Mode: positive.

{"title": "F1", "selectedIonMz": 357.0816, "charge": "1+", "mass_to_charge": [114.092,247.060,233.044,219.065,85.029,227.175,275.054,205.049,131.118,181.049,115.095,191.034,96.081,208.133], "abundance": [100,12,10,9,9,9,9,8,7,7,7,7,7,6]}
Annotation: By mass alone: 131.118 C6H15N2O+, 114.092 C6H12NO+, 96.081 C6H10N+, 85.029 C4H5O2+. It comes off at 95 s.

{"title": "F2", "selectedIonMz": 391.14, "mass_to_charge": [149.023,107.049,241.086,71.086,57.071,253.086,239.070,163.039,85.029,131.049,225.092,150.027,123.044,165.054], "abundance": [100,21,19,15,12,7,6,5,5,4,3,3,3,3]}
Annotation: By mass alone: 107.049 C7H7O+, 71.086 C5H11+. It comes off at 95 s.

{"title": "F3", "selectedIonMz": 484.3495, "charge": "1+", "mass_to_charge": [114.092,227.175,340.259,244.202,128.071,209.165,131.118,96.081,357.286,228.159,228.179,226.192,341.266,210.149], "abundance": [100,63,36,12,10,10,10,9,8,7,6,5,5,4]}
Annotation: By mass alone: 131.118 C6H15N2O+, 128.071 C6H10NO2+, 114.092 C6H12NO+, 96.081 C6H10N+. It comes off at 96 s.

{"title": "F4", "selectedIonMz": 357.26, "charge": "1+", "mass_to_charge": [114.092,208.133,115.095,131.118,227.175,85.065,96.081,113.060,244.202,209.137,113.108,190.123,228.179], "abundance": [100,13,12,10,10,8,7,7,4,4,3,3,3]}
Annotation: By mass alone: 131.118 C6H15N2O+, 114.092 C6H12NO+, 113.060 C6H9O2+, 96.081 C6H10N+, 85.065 C5H9O+. It comes off at 97 s.

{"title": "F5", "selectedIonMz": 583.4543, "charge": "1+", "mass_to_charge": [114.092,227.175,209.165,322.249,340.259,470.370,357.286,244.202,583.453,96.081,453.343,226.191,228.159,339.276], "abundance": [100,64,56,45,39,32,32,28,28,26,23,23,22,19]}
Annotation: By mass alone: 114.092 C6H12NO+, 96.081 C6H10N+. It comes off at 98 s.

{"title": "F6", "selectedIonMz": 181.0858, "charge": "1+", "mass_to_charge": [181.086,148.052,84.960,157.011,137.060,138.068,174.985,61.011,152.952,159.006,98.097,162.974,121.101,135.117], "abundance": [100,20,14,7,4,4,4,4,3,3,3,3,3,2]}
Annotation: No annotation. It comes off at 99 s.

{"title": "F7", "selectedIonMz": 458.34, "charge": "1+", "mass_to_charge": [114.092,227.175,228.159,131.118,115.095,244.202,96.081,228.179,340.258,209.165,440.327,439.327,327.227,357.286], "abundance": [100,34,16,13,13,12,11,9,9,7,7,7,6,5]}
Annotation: Best ion formula, uncertain: C23H45N4O5+. What was isolated is the M+1 isotope of that ion. It comes off at 100 s.

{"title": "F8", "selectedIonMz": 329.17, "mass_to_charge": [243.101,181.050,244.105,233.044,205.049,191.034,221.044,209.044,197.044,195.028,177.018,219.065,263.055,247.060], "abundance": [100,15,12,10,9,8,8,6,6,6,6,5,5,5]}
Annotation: No confident match or formula. It comes off at 101 s.

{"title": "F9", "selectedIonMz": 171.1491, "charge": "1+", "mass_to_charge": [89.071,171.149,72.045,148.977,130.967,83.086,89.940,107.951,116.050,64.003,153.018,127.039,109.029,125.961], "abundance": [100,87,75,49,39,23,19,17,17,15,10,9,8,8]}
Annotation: By mass alone: 89.071 C3H9N2O+, 83.086 C6H11+, 72.045 C3H6NO+. It comes off at 101 s.

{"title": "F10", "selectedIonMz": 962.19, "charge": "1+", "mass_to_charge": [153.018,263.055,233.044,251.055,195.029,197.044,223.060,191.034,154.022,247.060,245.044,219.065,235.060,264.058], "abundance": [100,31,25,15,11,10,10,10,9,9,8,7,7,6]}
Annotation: The ion is C42H41O26+. What was isolated is the M+1 isotope of that ion. It comes off at 102 s.

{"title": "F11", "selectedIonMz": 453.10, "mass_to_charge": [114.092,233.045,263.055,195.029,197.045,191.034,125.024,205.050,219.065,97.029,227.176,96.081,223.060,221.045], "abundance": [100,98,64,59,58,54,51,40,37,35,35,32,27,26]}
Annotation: By mass alone: 125.024 C6H5O3+, 114.092 C6H12NO+, 97.029 C5H5O2+, 96.081 C6H10N+. It comes off at 103 s.

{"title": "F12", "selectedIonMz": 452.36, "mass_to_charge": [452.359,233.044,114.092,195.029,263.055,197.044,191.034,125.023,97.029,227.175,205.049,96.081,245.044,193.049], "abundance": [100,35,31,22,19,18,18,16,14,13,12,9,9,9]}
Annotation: By mass alone: 125.023 C6H5O3+, 114.092 C6H12NO+, 97.029 C5H5O2+, 96.081 C6H10N+. It comes off at 104 s.

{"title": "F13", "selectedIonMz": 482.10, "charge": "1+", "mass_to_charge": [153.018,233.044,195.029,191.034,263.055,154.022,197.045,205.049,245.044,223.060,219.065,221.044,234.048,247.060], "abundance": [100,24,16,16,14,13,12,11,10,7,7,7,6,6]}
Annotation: Best ion formula, uncertain: C21H21O13+. What was isolated is the M+1 isotope of that ion. It comes off at 104 s.

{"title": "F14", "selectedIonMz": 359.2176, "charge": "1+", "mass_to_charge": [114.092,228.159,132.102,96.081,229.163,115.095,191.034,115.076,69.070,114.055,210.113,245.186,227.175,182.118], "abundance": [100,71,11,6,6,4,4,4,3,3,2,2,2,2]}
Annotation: By mass alone: 132.102 C6H14NO2+, 114.092 C6H12NO+, 96.081 C6H10N+. It comes off at 105 s.

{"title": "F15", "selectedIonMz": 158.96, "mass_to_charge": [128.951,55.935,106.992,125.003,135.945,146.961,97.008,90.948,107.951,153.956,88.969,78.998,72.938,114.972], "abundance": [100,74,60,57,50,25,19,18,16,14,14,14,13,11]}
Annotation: Reads as inorganic or metal-containing ion. It comes off at 105 s.

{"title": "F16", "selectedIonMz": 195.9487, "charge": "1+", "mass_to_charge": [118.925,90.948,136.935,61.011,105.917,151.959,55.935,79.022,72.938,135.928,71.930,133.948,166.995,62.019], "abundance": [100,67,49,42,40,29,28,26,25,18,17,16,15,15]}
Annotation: Reads as inorganic or metal-containing ion. It comes off at 106 s.

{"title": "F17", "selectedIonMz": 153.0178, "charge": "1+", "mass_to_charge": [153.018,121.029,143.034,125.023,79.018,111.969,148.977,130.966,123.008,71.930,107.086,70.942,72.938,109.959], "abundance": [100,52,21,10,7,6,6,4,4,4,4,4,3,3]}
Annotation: By mass alone: 125.023 C6H5O3+, 79.018 C5H3O+. It comes off at 106 s.

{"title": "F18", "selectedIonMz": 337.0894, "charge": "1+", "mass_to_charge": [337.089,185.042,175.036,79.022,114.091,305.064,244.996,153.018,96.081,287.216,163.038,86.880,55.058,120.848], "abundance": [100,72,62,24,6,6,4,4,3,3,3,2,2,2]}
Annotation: By mass alone: 114.091 C6H12NO+. It comes off at 106 s.

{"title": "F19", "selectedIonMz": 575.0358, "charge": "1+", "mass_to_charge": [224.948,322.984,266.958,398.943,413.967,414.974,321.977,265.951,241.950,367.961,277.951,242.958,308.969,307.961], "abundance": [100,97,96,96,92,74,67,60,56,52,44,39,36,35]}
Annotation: Reads as inorganic or metal-containing ion. It comes off at 107 s.

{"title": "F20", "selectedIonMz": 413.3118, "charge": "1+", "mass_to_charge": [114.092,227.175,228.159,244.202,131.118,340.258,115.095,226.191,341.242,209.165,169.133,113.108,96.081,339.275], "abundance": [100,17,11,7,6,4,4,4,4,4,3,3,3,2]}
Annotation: By mass alone: 131.118 C6H15N2O+, 114.092 C6H12NO+. It comes off at 107 s.

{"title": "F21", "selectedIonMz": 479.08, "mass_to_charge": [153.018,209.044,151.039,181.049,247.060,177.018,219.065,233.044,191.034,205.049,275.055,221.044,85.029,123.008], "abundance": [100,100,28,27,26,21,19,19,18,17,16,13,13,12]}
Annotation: By mass alone: 151.039 C8H7O3+, 85.029 C4H5O2+. It comes off at 108 s.

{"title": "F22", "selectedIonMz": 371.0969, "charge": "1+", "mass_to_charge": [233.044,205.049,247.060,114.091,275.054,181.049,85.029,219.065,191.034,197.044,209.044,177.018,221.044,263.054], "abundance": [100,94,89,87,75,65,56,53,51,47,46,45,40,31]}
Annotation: By mass alone: 114.091 C6H12NO+, 85.029 C4H5O2+. It comes off at 108 s.

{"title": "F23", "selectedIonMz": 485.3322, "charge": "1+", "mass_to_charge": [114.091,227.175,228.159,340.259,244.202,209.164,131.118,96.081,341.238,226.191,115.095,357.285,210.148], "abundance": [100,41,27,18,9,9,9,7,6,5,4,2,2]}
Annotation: By mass alone: 131.118 C6H15N2O+, 114.091 C6H12NO+, 96.081 C6H10N+. It comes off at 108 s.

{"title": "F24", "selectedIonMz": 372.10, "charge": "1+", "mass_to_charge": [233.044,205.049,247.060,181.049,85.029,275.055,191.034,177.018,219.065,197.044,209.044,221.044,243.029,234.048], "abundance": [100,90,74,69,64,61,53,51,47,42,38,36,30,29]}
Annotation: C16H19O10+; most likely C16H18O10 as [M+H]+. No structure assigned. What was isolated is the M+1 isotope of that ion. It comes off at 109 s.

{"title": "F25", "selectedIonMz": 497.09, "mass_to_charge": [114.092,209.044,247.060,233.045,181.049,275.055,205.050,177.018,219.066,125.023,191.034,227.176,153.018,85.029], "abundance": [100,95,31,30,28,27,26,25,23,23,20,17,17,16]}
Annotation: By mass alone: 125.023 C6H5O3+, 114.092 C6H12NO+, 85.029 C4H5O2+. It comes off at 109 s.

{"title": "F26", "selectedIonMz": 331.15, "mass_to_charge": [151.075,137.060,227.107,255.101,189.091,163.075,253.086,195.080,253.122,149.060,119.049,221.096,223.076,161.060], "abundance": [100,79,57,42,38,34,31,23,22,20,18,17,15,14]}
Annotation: No confident match or formula. It comes off at 111 s.

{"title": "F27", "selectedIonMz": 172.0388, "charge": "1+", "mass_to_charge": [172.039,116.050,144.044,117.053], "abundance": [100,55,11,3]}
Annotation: By mass alone: 116.050 C8H6N+. It comes off at 113 s.

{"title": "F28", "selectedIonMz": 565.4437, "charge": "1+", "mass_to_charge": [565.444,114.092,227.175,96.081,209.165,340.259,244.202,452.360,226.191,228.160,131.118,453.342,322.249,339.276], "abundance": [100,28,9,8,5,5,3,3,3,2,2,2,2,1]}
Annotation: By mass alone: 131.118 C6H15N2O+, 114.092 C6H12NO+, 96.081 C6H10N+. It comes off at 115 s.

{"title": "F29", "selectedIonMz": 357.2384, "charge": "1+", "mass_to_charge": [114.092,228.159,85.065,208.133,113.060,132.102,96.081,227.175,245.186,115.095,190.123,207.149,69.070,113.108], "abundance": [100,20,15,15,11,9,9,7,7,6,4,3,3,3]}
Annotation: By mass alone: 132.102 C6H14NO2+, 114.092 C6H12NO+, 113.060 C6H9O2+, 96.081 C6H10N+, 85.065 C5H9O+. It comes off at 117 s.

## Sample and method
Sample origin: Euphorbiaceae
Mass spectrometer: Q-Exactive Plus
Preparation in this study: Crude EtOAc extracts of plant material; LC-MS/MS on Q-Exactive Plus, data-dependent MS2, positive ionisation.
Sample metadata: setting: New Caledonia; extract: ethyl acetate; material: plant crude extract; method: Q-Exactive Plus, ddMS2, positive mode
Title: New Caledonian Euphorbiaceae part2
MassIVE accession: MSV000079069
